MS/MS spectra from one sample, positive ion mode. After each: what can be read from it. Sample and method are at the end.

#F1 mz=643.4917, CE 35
- 77.906=4
- 80.038=4
- 87.044=10 "C4H7O2+"
- 89.060=25
- 95.086=6 "C7H11+"
- 133.086=12
- 177.113=8
- 187.132=4 "C10H19O3+"
- 200.035=4
- 221.139=7
- 227.128=8 "C12H19O4+"
- 250.802=4
- 313.276=6
- 321.241=4 "C18H34NaO3+"
- 331.190=5 "C20H27O4+"
- 333.206=6 "C20H29O4+"
- 337.234=5 "C18H34NaO4+"
- 345.240=7 "C20H34NaO3+"
- 363.251=14 "C20H36NaO4+"
- 370.232=4
- 428.424=4
- 456.852=5
- 547.789=4
- 590.486=9
- 625.442=5
- 643.491=100 "C38H68NaO6+ precursor"
Assignment: Ion formula probably C38H68NaO6+. Retention 233 s.

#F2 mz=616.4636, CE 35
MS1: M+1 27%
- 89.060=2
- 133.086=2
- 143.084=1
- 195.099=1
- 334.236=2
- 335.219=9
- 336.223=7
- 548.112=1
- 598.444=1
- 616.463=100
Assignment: Ion C36H64NaO6+, likely [M+Na]+ of C36H64O6; structure open. The selected precursor is its M+1 isotope peak. Retention 234 s.

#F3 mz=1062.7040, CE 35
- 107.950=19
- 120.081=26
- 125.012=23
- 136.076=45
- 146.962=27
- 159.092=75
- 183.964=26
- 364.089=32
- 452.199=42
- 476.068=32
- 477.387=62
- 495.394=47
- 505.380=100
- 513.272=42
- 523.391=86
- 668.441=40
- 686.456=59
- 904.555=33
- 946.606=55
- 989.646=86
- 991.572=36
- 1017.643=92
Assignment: Neutral losses: C2H7N to 1017.643. Small ions: 159.092 C10H11N2+, 136.076 C8H10NO+, 120.081 C8H10N+. Retention 243 s.

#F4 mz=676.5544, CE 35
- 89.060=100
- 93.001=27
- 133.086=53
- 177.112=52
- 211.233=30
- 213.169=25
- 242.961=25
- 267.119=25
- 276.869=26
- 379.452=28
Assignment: Ion formula probably C41H74NO6+. A better scan would help confirm this. Retention 254 s.

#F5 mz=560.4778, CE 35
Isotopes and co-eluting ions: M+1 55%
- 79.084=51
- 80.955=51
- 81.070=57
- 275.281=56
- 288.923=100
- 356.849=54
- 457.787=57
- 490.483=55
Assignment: Ion formula probably C36H63O4+. The selected precursor is its M+1 isotope peak. Retention 256 s.

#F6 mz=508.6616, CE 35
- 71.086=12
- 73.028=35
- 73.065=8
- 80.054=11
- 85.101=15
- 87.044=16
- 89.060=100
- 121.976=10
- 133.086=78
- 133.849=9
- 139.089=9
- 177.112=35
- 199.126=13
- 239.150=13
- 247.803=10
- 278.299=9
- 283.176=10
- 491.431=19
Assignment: Small ions: 89.060 C4H9O2+, 87.044 C4H7O2+, 85.101 C6H13+, 73.065 C4H9O+, 73.028 C3H5O2+, 71.086 C5H11+. The spectrum may be mixed. Retention 261 s.

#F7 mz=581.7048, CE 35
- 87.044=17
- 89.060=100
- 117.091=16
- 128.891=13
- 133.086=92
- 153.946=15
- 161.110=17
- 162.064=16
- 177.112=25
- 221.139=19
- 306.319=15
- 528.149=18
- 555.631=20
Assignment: Small ions: 117.091 C6H13O2+, 89.060 C4H9O2+, 87.044 C4H7O2+. The spectrum may be mixed. Retention 270 s.

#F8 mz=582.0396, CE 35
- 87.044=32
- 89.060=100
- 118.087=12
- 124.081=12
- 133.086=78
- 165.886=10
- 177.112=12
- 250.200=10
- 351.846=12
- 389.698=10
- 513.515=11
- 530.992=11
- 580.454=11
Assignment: Small ions: 89.060 C4H9O2+, 87.044 C4H7O2+. The spectrum may be mixed. Retention 276 s.

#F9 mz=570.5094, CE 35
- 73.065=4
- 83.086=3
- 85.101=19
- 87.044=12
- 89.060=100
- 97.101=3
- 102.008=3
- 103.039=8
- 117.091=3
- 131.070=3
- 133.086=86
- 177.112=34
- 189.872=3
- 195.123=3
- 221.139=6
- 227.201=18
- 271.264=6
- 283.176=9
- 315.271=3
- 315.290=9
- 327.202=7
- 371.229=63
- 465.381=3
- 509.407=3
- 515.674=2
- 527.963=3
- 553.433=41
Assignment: Small ions: 103.039 C4H7O3+, 89.060 C4H9O2+, 87.044 C4H7O2+, 85.101 C6H13+. The spectrum may be mixed. Retention 279 s.

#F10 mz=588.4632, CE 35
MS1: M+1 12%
- 204.139=3
- 260.202=2
- 288.196=36 "C18H26NO2+"
- 306.207=100 "C18H28NO3+"
- 529.365=2
- 588.460=4 "C36H62NO5+ precursor"
Assignment: Ion formula probably C36H62NO5+. Retention 285 s.

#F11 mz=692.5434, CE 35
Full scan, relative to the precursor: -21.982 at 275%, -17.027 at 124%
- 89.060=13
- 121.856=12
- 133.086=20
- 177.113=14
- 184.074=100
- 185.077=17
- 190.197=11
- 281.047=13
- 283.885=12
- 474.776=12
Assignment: Small ions: 89.060 C4H9O2+. Retention 295 s.

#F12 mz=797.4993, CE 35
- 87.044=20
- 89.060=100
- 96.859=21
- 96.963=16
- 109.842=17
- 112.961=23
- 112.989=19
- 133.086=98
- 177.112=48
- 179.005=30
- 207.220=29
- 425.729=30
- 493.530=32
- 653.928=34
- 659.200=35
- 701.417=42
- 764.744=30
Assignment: Small ions: 89.060 C4H9O2+, 87.044 C4H7O2+. The spectrum may be mixed. Retention 301 s.

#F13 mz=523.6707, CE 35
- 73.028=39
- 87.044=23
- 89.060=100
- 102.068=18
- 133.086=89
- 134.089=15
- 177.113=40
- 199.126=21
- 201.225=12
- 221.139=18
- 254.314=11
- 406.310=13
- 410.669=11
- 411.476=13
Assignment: Small ions: 89.060 C4H9O2+, 87.044 C4H7O2+, 73.028 C3H5O2+. Retention 302 s.

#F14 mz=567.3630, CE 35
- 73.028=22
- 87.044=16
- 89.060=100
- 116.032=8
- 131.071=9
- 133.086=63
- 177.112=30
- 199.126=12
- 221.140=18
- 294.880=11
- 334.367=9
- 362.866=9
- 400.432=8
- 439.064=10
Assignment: Small ions: 131.071 C6H11O3+, 89.060 C4H9O2+, 87.044 C4H7O2+, 73.028 C3H5O2+. Tentative formulas, best first: C28H52N2NaO8+ (69% of fragment height). The spectrum may be mixed. Retention 302 s.

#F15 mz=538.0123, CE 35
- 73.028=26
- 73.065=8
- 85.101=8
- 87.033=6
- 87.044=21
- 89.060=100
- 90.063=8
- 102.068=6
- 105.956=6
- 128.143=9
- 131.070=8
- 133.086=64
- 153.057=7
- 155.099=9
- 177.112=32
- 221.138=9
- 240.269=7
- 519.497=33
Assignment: Small ions: 131.070 C6H11O3+, 128.143 C8H18N+, 89.060 C4H9O2+, 87.044 C4H7O2+, 85.101 C6H13+, 73.065 C4H9O+, 73.028 C3H5O2+. The spectrum may be mixed. Retention 304 s.

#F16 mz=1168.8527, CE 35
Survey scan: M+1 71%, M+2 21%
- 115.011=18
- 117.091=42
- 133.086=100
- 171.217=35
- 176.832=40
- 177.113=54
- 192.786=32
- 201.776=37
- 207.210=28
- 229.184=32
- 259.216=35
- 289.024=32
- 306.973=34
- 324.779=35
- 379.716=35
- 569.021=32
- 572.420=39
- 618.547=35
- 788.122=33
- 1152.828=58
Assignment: Small ions: 117.091 C6H13O2+. Retention 305 s.

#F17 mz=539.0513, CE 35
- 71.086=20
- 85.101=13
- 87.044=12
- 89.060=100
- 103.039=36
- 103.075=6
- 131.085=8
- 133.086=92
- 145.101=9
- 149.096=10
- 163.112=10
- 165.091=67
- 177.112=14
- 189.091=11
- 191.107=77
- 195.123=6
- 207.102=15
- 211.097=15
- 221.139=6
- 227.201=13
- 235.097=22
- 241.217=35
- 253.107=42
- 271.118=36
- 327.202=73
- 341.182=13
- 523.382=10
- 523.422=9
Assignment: Small ions: 163.112 C11H15O+, 149.096 C10H13O+, 145.101 C11H13+, 131.085 C10H11+, 103.075 C5H11O2+, 103.039 C4H7O3+, 89.060 C4H9O2+, 87.044 C4H7O2+, 85.101 C6H13+, 71.086 C5H11+. Tentative formulas, best first: C18H19O19+ (78% of fragment height). Retention 317 s.

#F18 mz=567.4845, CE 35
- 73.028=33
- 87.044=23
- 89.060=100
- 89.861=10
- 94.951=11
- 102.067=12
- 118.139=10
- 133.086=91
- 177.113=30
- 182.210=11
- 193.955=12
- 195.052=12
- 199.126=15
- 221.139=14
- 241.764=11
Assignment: Small ions: 89.060 C4H9O2+, 87.044 C4H7O2+, 73.028 C3H5O2+. Retention 320 s.

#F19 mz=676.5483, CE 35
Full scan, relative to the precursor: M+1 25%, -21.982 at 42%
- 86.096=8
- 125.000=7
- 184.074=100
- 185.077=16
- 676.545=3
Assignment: Composition C37H76N2O6P+; not identified further. The selected precursor is its M+1 isotope peak. Retention 321 s.

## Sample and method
MS platform: Obitrap ID-X Tribrid
Run details: run type: pooled QC; method: reversed-phase C18, positive ESI, lipidomics; material: Bone
Title: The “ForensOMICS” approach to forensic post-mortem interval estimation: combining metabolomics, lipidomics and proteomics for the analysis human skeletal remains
